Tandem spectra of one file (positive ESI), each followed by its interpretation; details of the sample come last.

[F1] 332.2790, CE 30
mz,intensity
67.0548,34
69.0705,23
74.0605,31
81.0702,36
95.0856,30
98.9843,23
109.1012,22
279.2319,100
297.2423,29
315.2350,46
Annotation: Best ion formula, uncertain: C18H38NO4+. Retention 769 s.
Fragment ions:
67.0548 = C5H7+
69.0705 = C5H9+
81.0702 = C6H9+
95.0856 = C7H11+
109.1012 = C8H13+
279.2319 = C18H31O2+ loss of 2 H2O + NH3
297.2423 = C18H33O3+ loss of H2O + NH3

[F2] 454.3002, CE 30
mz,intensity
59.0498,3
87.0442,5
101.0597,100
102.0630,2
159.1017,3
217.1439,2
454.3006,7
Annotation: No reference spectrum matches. Tentative formulas, best first: C21H44NO9+ (93% of fragment height). If right, neutral C21H40O9, [M+NH4]+. If C21H44NO9+: fragments: 101.0597 C5H9O2+, 87.0442 C4H7O2+. Retention 771 s.

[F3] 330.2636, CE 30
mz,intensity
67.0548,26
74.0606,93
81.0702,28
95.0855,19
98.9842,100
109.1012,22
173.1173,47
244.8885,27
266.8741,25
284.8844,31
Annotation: Composition C18H36NO4+; not identified further. Retention 774 s.
Fragment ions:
67.0548 = C5H7+
81.0702 = C6H9+
95.0855 = C7H11+
109.1012 = C8H13+
173.1173 = C9H17O3+ loss of C9H19NO

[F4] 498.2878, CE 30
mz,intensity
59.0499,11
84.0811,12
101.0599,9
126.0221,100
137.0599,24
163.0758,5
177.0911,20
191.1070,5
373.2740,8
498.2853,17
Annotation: Best ion formula, uncertain: C26H44NO6S+. Retention 775 s.
Fragment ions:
59.0499 = C3H7O+
84.0811 = C5H10N+
101.0599 = C5H9O2+
126.0221 = C2H8NO3S+
137.0599 = C8H9O2+
163.0758 = C10H11O2+
177.0911 = C11H13O2+
191.1070 = C12H15O2+
373.2740 = C24H37O3+ loss of C2H7NO3S
498.2853 = C26H44NO6S+ precursor

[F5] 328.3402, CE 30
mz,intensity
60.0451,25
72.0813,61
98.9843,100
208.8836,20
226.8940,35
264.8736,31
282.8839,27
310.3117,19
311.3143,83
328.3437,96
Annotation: Composition C20H43N2O+; not identified further. The selected precursor is its M+1 isotope peak. The spectrum may be mixed. Retention 775 s.

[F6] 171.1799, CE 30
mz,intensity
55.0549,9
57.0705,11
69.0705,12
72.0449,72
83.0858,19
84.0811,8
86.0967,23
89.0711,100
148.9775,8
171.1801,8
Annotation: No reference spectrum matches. No confident formula. The spectrum may be mixed. Retention 778 s.

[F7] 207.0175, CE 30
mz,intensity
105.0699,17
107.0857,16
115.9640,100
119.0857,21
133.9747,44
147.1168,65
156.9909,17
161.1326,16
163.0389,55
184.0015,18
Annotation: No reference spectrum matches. No confident formula. Retention 779 s.

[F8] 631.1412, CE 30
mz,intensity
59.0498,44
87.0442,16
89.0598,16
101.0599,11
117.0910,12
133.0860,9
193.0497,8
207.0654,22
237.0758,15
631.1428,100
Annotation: C31H28NaO13+; most likely C31H28O13 as [M+Na]+. No structure assigned. Another ion of the same compound would help confirm this. Retention 780 s.
Fragment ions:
59.0498 = C3H7O+
87.0442 = C4H7O2+
89.0598 = C4H9O2+
101.0599 = C5H9O2+
117.0910 = C6H13O2+
193.0497 = C10H9O4+
207.0654 = C11H11O4+
237.0758 = C12H13O5+
631.1428 = C31H28NaO13+ precursor

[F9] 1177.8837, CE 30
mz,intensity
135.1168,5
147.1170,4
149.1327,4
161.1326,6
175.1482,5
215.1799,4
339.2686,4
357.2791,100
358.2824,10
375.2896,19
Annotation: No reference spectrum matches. No confident formula. Small ions: 161.1326 C12H17+, 135.1168 C10H15+. Retention 780 s.

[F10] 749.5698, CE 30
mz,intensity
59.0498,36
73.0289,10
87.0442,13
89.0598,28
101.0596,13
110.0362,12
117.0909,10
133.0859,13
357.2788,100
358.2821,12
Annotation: Best ion formula, uncertain: C48H77O6+. Another ion of the same compound would help confirm this. Retention 781 s.
Fragment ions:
59.0498 = C3H7O+
73.0289 = C3H5O2+
87.0442 = C4H7O2+
101.0596 = C5H9O2+
110.0362 = C6H6O2+•
117.0909 = C6H13O2+
357.2788 = C24H37O2+

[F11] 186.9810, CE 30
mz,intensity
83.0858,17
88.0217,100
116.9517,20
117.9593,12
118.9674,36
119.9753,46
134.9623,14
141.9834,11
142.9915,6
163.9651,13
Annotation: Reads as inorganic or metal-containing ion. This scan alone may not settle the call. The spectrum may be mixed. Retention 797 s.

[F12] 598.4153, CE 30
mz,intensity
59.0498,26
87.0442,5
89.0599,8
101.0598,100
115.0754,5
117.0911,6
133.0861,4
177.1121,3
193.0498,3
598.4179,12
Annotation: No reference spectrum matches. Tentative formulas, best first: C29H60NO11+ (90% of fragment height). If right, neutral C29H56O11, [M+NH4]+. If C29H60NO11+: main product ions: 117.0911 C6H13O2+, 115.0754 C6H11O2+, 101.0598 C5H9O2+, 89.0599 C4H9O2+, 87.0442 C4H7O2+, 59.0498 C3H7O+. Retention 797 s.

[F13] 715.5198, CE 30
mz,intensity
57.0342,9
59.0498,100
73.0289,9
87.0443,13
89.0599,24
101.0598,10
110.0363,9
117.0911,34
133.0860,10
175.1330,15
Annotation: Likely PPG (12), CC(O)COC(C)COC(C)COC(C)COC(C)COC(C)COC(C)COC(C)COC(C)COC(C)COC(C)COC(C)CO (C36H74O13, [M+H]+). Retention 798 s.
Fragment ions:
57.0342 = C3H5O+
59.0498 = C3H7O+
73.0289 = C3H5O2+
87.0443 = C4H7O2+
89.0599 = C4H9O2+ (piece *COC(C)CO)
101.0598 = C5H9O2+
117.0911 = C6H13O2+
175.1330 = C9H19O3+
Chance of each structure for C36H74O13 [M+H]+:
PPG (12), CC(O)COC(C)COC(C)COC(C)COC(C)COC(C)COC(C)COC(C)COC(C)COC(C)COC(C)COC(C)CO 73%
something else 27%

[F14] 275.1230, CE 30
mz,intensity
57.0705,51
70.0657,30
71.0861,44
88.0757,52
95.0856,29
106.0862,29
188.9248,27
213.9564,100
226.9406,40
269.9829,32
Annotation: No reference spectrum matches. No confident formula. Small ions: 106.0862 C4H12NO2+, 95.0856 C7H11+, 88.0757 C4H10NO+, 71.0861 C5H11+, 70.0657 C4H8N+, 57.0705 C4H9+. Often a marker: 70.0657 (proline immonium); isomers are possible. Retention 798 s.

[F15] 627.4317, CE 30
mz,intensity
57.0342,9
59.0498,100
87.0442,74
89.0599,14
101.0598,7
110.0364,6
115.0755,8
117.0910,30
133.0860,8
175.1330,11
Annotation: Best ion formula, uncertain: C31H63O12+. Another ion of the same compound would help confirm this. Retention 799 s.
Fragment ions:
57.0342 = C3H5O+
59.0498 = C3H7O+
87.0442 = C4H7O2+
89.0599 = C4H9O2+
101.0598 = C5H9O2+
115.0755 = C6H11O2+
117.0910 = C6H13O2+
175.1330 = C9H19O3+

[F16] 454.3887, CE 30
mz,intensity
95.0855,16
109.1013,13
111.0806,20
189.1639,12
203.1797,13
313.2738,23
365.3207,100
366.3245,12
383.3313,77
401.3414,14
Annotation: [M+NH4]+ of C27H48O4; probably 5beta-cholestane-3alpha,7alpha,12alpha,26-tetrol, CC(CO)CCCC(C)C1CCC2C3C(O)CC4CC(O)CCC4(C)C3CC(O)C12C or a near isomer. Likely class: Steroids and steroid derivatives. Retention 803 s.
Fragment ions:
95.0855 = C7H11+
109.1013 = C8H13+
111.0806 = C7H11O+
189.1639 = C14H21+
203.1797 = C15H23+
313.2738 = C19H37O3+ loss of C8H15NO
365.3207 = C27H41+ loss of H11NO4
383.3313 = C27H43O+ loss of H9NO3
401.3414 = C27H45O2+ loss of 2 H2O + NH3
Chance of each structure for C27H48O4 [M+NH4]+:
Cholestane-3,7,12,25-tetrol, CC(CCCC(C)(C)O)C1CCC2C3C(O)CC4CC(O)CCC4(C)C3CC(O)C12C 11%
5beta-cholestane-3alpha,7alpha,12alpha,26-tetrol, CC(CO)CCCC(C)C1CCC2C3C(O)CC4CC(O)CCC4(C)C3CC(O)C12C 8%
5beta-cholestane-3alpha,7alpha,12alpha,24-tetrol, CC(C)C(O)CCC(C)C1CCC2C3C(O)CC4CC(O)CCC4(C)C3CC(O)C12C 5%
5beta-Cholestane-3alpha,7alpha,12alpha,23-tetrol, CC(C)CC(O)CC(C)C1CCC2C3C(O)CC4CC(O)CCC4(C)C3CC(O)C12C 3%
something else 73%

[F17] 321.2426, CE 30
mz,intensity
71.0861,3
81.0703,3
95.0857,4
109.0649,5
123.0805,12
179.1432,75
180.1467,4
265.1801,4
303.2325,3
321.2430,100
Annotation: Tentatively the lipid FA 20:4;O (C20H32O3, [M+H]+). Retention 804 s.
Fragment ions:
71.0861 = C5H11+
95.0857 = C7H11+
109.0649 = C7H9O+
123.0805 = C8H11O+ loss of C12H22O2
179.1432 = C12H19O+ loss of C8H14O2
265.1801 = C16H25O3+ loss of C4H8
321.2430 = C20H33O3+ precursor

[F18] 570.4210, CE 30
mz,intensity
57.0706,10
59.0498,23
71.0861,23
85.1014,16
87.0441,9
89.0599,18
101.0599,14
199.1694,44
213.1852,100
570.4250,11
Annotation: Best ion formula, uncertain: C28H60NO10+. This spectrum alone may not be enough to confirm it. Retention 814 s.
Fragment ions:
57.0706 = C4H9+
59.0498 = C3H7O+
71.0861 = C5H11+
85.1014 = C6H13+
87.0441 = C4H7O2+
89.0599 = C4H9O2+
101.0599 = C5H9O2+
199.1694 = C12H23O2+
213.1852 = C13H25O2+
570.4250 = C28H60NO10+ precursor

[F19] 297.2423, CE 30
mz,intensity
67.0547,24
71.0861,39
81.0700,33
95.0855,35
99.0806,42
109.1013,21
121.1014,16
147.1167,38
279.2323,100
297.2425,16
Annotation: Tentatively the lipid FA 18:2;O (C18H32O3, [M+H]+). Retention 823 s.
Fragment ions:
67.0547 = C5H7+
71.0861 = C5H11+
81.0700 = C6H9+
95.0855 = C7H11+
99.0806 = C6H11O+ loss of C12H22O2
109.1013 = C8H13+ loss of C10H20O3
121.1014 = C9H13+ loss of C9H20O3
147.1167 = C11H15+ loss of C7H18O3
279.2323 = C18H31O2+ loss of H2O
297.2425 = C18H33O3+ precursor

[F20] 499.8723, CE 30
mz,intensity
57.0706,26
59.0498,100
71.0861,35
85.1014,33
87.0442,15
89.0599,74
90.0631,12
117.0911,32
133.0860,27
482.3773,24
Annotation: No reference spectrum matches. No confident formula. Small ions: 117.0911 C6H13O2+, 89.0599 C4H9O2+, 87.0442 C4H7O2+, 85.1014 C6H13+, 71.0861 C5H11+, 59.0498 C3H7O+. Often a marker: 89.0599 (polyethylene glycol unit); isomers are possible. The spectrum may be mixed. Retention 824 s.

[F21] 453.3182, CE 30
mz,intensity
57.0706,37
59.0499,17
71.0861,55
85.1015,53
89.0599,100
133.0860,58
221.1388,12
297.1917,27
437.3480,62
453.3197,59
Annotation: Best ion formula, uncertain: C22H47NO6P+. The selected precursor is its M+1 isotope peak. Retention 824 s.

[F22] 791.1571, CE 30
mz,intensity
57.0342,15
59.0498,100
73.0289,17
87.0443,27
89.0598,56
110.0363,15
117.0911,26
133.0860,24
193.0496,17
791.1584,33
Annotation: [M+Na]+ of C40H32O16; best candidate, uncertain: O=C1OCCOC(=O)c2ccc(cc2)C(=O)OCCOC(=O)c2ccc(cc2)C(=O)OCCOC(=O)c2ccc(cc2)C(=O)OCCOC(=O)c2ccc1cc2. Another ion of the same compound would help confirm this. Retention 830 s.
Fragment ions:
57.0342 = C3H5O+
59.0498 = C3H7O+
73.0289 = C3H5O2+
87.0443 = C4H7O2+
89.0598 = C4H9O2+
110.0363 = C6H6O2+•
117.0911 = C6H13O2+
193.0496 = C10H9O4+
791.1584 = C40H32NaO16+ precursor

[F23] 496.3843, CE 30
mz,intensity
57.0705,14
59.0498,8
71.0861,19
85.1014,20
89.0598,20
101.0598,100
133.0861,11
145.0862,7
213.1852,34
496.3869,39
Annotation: C25H54NO8+; most likely C25H50O8 as [M+NH4]+. No structure assigned. Retention 833 s.
Fragment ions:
57.0705 = C4H9+
59.0498 = C3H7O+
71.0861 = C5H11+
85.1014 = C6H13+
89.0598 = C4H9O2+
101.0598 = C5H9O2+
145.0862 = C7H13O3+
213.1852 = C13H25O2+
496.3869 = C25H54NO8+ precursor
Chance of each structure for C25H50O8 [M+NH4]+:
CCCCCCCCCCOCCOCCOCCOCCOCCOCCOCC(C)=O 27%
CCCCCCCCCCOCCOCCOCCOCCOCCOCCC(=O)OCC 4%
something else 69%

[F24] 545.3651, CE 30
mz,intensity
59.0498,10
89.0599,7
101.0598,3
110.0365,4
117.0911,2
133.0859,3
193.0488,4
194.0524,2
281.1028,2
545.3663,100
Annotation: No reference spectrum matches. No confident formula. Small ions: 117.0911 C6H13O2+, 101.0598 C5H9O2+, 89.0599 C4H9O2+, 59.0498 C3H7O+. Often a marker: 89.0599 (polyethylene glycol unit); isomers are possible. Retention 834 s.

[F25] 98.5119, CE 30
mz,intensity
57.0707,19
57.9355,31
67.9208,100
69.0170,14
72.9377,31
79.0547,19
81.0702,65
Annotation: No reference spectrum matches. No confident formula. Retention 836 s.

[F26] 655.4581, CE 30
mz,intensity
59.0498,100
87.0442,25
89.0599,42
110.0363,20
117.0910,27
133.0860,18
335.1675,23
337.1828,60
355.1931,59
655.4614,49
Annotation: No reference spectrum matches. No confident formula. Small ions: 117.0910 C6H13O2+, 89.0599 C4H9O2+, 87.0442 C4H7O2+, 59.0498 C3H7O+. Often a marker: 89.0599 (polyethylene glycol unit); isomers are possible. Retention 838 s.

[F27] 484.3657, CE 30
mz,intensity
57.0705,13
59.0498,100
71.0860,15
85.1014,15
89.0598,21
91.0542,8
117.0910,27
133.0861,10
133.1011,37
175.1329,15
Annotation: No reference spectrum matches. No confident formula. Small ions: 117.0910 C6H13O2+, 91.0542 C7H7+, 89.0598 C4H9O2+, 85.1014 C6H13+, 71.0860 C5H11+, 59.0498 C3H7O+, 57.0705 C4H9+. Often a marker: 89.0598 (polyethylene glycol unit); isomers are possible. Retention 848 s.

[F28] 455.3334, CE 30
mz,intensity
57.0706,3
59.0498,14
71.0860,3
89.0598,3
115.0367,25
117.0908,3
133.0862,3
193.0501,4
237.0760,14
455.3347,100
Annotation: C24H48NaO6+; most likely C24H48O6 as [M+Na]+. No structure assigned. Retention 853 s.
Fragment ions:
57.0706 = C4H9+
59.0498 = C3H7O+
71.0860 = C5H11+
115.0367 = C3H8NaO3+
117.0908 = C6H13O2+
455.3347 = C24H48NaO6+ precursor

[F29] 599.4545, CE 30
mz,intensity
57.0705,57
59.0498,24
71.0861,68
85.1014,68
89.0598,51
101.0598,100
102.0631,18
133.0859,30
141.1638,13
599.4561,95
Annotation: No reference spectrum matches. No confident formula. Small ions: 141.1638 C10H21+, 101.0598 C5H9O2+, 89.0598 C4H9O2+, 85.1014 C6H13+, 71.0861 C5H11+, 59.0498 C3H7O+, 57.0705 C4H9+. Often a marker: 89.0598 (polyethylene glycol unit); isomers are possible. Retention 855 s.

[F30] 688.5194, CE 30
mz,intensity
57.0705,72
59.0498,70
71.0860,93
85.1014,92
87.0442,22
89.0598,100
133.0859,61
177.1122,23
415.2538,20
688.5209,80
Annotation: Tentatively CCCCCCCCCCCCOCCOCCOCCOCCOCCOCCOCCOCCOCCOCCOCCO or a related isomer (C34H70O12, [M+NH4]+). Retention 855 s.
Fragment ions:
57.0705 = C4H9+
59.0498 = C3H7O+
71.0860 = C5H11+
85.1014 = C6H13+
87.0442 = C4H7O2+
89.0598 = C4H9O2+
177.1122 = C8H17O4+
415.2538 = C18H39O10+
688.5209 = C34H74NO12+ precursor
Chance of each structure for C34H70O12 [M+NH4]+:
CCCCCCCCCCCCOCCOCCOCCOCCOCCOCCOCCOCCOCCOCCOCCO 54%
something else 46%

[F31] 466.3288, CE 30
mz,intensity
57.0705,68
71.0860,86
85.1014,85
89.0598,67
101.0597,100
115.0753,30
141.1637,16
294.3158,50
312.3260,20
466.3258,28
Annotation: C23H49NO6P+; most likely C23H48NO6P as [M+H]+. No structure assigned. This scan alone may not settle the call. The spectrum may be mixed. Retention 857 s.
Fragment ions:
57.0705 = C4H9+
71.0860 = C5H11+
85.1014 = C6H13+
101.0597 = C5H9O2+
115.0753 = C6H11O2+
141.1637 = C10H21+
294.3158 = C20H40N+ loss of C3H9O6P
312.3260 = C20H42NO+ loss of C3H7O5P
466.3258 = C23H49NO6P+ precursor

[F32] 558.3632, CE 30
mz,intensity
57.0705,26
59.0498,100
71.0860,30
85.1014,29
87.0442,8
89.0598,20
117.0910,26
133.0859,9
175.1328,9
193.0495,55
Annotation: Best ion formula, uncertain: C29H52NO9+. The spectrum may be mixed. Retention 858 s.
Fragment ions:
57.0705 = C4H9+
59.0498 = C3H7O+
71.0860 = C5H11+
85.1014 = C6H13+
87.0442 = C4H7O2+
89.0598 = C4H9O2+
117.0910 = C6H13O2+
175.1328 = C9H19O3+
193.0495 = C10H9O4+

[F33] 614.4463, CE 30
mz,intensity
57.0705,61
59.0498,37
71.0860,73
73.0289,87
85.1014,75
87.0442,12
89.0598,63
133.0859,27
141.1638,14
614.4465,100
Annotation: C30H64NO11+; most likely C30H60O11 as [M+NH4]+. No structure assigned. This scan alone may not settle the call. Retention 860 s.
Fragment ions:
57.0705 = C4H9+
59.0498 = C3H7O+
71.0860 = C5H11+
73.0289 = C3H5O2+
85.1014 = C6H13+
87.0442 = C4H7O2+
89.0598 = C4H9O2+
141.1638 = C10H21+
614.4465 = C30H64NO11+ precursor
Chance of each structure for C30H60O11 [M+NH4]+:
CCCCCCCCCCOCC(C)OCC(C)OCCOCCOCCOCCOCCOCCOCC(=O)O (in silico) 12%
something else 88%

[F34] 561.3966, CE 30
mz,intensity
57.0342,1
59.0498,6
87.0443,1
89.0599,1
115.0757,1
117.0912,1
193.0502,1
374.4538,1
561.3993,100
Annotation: C28H58NaO9+; most likely C28H58O9 as [M+Na]+. No structure assigned. Another ion of the same compound would help confirm this. Retention 863 s.
Fragment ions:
57.0342 = C3H5O+
59.0498 = C3H7O+
87.0443 = C4H7O2+
89.0599 = C4H9O2+
115.0757 = C6H11O2+
117.0912 = C6H13O2+
561.3993 = C28H58NaO9+ precursor

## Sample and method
Mass spectrometer: Thermo Scientific Q Exactive Plus
Repository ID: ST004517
